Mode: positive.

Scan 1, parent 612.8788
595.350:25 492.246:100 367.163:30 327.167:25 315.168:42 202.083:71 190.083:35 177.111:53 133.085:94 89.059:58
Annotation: Low-mass fragments fit 89.059 C4H9O2+. Observed at 4.2 min.

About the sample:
Organism or sample type: Homo sapiens
Acquired on: maXis
Study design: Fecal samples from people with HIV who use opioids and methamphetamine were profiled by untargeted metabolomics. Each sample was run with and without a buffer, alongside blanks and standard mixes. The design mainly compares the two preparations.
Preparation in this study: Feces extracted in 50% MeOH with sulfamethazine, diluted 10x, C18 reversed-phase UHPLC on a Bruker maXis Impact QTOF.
Sample metadata: treatment: with buffer; clinical group: HIV infection with opioid and methamphetamine addiction; material: feces; method: C18 RP-UHPLC, Bruker maXis Impact; extract: 50% methanol
Data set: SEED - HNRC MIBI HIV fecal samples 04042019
Keywords: CMI, SEED, HIV, fecal, Human
MassIVE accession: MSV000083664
